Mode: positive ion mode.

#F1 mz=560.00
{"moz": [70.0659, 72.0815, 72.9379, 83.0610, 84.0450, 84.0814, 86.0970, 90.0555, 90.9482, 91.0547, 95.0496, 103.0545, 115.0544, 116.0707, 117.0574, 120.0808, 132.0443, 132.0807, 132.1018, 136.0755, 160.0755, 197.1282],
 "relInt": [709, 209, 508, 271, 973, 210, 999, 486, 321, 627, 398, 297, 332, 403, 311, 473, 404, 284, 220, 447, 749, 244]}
Reads as inorganic or metal-containing ion. This scan alone may not settle the call. Elutes at 4.4 min.

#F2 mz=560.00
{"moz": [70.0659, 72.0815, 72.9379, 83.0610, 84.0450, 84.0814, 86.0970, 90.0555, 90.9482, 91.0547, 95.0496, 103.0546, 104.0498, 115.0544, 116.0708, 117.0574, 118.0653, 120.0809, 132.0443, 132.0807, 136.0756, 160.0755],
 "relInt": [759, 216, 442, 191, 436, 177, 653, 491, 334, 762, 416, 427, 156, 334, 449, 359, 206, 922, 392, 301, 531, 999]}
Reads as inorganic or metal-containing ion. This scan alone may not settle the call. Elutes at 4.5 min.

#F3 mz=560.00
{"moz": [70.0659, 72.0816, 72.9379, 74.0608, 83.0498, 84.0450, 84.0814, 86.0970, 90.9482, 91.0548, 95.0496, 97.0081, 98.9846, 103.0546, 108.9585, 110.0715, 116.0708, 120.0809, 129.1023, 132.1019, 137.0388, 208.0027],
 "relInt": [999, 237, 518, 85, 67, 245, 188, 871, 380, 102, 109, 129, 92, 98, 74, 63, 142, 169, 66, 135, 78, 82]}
Reads as inorganic or metal-containing ion. This scan alone may not settle the call. Elutes at 4.7 min.

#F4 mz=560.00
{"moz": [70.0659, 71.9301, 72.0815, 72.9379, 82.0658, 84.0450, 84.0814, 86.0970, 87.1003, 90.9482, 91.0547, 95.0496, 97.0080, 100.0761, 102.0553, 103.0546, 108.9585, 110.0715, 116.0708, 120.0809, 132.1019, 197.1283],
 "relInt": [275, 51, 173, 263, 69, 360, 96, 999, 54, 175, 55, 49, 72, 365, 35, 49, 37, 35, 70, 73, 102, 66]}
Reads as inorganic or metal-containing ion. This scan alone may not settle the call. Elutes at 4.8 min.

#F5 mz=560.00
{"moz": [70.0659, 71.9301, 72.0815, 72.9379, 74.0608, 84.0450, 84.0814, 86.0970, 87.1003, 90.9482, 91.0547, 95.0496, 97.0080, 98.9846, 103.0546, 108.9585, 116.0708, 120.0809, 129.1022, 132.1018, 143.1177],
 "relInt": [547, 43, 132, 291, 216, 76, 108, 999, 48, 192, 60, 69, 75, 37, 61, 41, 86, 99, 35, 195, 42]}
Reads as inorganic or metal-containing ion. This scan alone may not settle the call. Elutes at 4.6 min.

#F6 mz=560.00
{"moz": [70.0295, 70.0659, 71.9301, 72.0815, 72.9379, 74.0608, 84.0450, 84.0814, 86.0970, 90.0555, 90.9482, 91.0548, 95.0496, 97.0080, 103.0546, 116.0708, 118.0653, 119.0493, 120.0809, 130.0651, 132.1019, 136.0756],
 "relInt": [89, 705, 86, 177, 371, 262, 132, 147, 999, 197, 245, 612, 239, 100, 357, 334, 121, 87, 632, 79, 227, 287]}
Reads as inorganic or metal-containing ion. This scan alone may not settle the call. Elutes at 4.5 min.

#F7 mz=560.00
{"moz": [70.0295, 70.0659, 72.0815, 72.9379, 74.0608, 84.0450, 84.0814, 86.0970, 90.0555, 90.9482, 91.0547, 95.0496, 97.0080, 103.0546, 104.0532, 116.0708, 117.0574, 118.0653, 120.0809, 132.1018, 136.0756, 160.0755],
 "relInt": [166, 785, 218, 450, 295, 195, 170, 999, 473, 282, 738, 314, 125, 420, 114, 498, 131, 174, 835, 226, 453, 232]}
Reads as inorganic or metal-containing ion. This scan alone may not settle the call. Elutes at 4.5 min.

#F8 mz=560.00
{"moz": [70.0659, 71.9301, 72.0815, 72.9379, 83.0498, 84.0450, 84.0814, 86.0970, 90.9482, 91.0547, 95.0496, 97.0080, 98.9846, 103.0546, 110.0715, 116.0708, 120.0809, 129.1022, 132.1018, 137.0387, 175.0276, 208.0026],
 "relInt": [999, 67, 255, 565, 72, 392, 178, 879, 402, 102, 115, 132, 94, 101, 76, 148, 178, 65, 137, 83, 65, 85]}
Reads as inorganic or metal-containing ion. This scan alone may not settle the call. Elutes at 4.7 min.

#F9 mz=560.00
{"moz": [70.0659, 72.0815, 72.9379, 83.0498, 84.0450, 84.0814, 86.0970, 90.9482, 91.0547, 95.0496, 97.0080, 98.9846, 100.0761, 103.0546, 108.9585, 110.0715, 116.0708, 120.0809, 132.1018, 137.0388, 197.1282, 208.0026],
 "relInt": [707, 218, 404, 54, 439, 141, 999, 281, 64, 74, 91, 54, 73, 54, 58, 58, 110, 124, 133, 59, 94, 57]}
Reads as inorganic or metal-containing ion. This scan alone may not settle the call. Elutes at 4.7 min.

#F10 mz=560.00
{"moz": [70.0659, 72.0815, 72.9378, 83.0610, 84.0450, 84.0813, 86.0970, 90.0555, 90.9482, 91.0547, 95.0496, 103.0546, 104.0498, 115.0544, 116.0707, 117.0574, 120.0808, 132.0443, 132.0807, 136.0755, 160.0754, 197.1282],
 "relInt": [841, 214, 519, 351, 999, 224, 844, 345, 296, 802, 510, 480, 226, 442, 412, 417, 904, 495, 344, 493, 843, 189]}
Reads as inorganic or metal-containing ion. This scan alone may not settle the call. Elutes at 4.4 min.

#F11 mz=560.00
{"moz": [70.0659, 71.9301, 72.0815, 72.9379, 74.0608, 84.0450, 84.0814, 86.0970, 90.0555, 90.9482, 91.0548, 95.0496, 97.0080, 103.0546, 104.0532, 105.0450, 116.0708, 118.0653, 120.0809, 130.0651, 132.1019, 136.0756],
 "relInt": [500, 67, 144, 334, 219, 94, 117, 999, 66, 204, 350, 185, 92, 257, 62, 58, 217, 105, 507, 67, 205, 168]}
Reads as inorganic or metal-containing ion. This scan alone may not settle the call. Elutes at 4.6 min.

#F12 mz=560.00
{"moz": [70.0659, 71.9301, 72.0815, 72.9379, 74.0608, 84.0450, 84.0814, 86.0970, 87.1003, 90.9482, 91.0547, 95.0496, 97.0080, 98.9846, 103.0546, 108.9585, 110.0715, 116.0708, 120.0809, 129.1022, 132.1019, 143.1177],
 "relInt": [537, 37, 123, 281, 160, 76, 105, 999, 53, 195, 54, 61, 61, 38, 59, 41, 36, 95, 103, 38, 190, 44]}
Reads as inorganic or metal-containing ion. This scan alone may not settle the call. Elutes at 4.7 min.

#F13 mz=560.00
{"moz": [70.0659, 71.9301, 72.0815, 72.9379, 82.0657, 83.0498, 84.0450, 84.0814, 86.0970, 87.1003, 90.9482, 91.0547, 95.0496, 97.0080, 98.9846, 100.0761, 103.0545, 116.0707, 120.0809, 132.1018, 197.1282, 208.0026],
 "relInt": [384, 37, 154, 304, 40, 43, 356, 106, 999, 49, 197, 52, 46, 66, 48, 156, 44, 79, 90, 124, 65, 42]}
Reads as inorganic or metal-containing ion. This scan alone may not settle the call. Elutes at 4.8 min.

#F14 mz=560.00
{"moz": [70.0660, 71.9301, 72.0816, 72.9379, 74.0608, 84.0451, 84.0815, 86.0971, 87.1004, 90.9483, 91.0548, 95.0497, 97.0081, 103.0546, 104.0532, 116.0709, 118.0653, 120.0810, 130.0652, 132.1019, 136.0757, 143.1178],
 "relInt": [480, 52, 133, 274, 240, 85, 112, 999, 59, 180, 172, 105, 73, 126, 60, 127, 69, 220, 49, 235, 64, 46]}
Reads as inorganic or metal-containing ion. This scan alone may not settle the call. Elutes at 4.6 min.

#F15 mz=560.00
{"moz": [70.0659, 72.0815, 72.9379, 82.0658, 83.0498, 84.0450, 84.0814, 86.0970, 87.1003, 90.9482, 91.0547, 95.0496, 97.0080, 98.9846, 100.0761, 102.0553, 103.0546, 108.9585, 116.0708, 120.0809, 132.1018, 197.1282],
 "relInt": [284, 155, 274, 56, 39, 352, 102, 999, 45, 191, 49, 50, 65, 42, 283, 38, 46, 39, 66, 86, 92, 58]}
Reads as inorganic or metal-containing ion. This scan alone may not settle the call. Elutes at 4.8 min.

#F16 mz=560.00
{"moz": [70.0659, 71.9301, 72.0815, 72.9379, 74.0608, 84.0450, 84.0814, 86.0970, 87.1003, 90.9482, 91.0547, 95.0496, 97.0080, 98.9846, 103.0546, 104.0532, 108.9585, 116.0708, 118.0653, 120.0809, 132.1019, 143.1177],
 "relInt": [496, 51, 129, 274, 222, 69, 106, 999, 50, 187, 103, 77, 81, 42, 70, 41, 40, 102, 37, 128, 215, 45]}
Reads as inorganic or metal-containing ion. This scan alone may not settle the call. Elutes at 4.6 min.

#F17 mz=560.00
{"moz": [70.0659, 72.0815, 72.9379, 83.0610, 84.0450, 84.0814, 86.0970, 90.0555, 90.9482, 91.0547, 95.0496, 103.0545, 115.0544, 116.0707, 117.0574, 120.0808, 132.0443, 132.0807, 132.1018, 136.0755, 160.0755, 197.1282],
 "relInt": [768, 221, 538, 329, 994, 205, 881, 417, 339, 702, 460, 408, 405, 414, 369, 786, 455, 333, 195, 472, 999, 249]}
Reads as inorganic or metal-containing ion. This scan alone may not settle the call. Elutes at 4.4 min.

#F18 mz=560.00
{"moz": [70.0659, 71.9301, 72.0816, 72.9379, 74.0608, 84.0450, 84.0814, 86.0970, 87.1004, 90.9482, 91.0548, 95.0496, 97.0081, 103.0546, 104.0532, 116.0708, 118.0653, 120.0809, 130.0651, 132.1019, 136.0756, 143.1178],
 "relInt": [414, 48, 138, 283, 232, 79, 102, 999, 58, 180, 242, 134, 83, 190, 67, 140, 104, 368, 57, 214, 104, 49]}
Reads as inorganic or metal-containing ion. This scan alone may not settle the call. Elutes at 4.6 min.

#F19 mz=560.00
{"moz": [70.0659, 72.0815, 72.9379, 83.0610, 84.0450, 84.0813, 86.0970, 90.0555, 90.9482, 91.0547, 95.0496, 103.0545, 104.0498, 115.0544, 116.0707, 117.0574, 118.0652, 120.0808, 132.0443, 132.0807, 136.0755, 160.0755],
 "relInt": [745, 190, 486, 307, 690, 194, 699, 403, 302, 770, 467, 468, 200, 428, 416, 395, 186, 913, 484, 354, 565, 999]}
Reads as inorganic or metal-containing ion. This scan alone may not settle the call. Elutes at 4.4 min.

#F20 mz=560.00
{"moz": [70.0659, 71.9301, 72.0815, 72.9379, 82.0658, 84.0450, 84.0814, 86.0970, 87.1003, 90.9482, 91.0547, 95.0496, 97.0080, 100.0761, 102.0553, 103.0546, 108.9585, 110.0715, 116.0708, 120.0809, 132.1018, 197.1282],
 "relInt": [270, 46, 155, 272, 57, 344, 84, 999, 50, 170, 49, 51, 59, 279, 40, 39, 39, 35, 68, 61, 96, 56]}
Reads as inorganic or metal-containing ion. This scan alone may not settle the call. Elutes at 4.8 min.

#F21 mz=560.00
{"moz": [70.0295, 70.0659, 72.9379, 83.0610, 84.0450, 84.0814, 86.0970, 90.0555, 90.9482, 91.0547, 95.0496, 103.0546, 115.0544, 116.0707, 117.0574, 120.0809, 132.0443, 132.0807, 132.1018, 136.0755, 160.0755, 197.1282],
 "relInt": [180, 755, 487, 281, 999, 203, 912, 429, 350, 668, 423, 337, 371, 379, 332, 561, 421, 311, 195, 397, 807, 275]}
Reads as inorganic or metal-containing ion. This scan alone may not settle the call. Elutes at 4.4 min.

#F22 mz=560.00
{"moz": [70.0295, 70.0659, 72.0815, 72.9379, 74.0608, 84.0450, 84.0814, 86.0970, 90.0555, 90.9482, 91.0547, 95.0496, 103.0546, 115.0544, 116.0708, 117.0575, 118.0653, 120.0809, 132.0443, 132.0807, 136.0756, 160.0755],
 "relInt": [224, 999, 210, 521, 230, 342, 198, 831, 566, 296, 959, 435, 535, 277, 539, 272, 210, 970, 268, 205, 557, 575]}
Reads as inorganic or metal-containing ion. This scan alone may not settle the call. Elutes at 4.5 min.

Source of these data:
Mass spectrometer: Q Exactive
Material: sewage sludge
Dataset: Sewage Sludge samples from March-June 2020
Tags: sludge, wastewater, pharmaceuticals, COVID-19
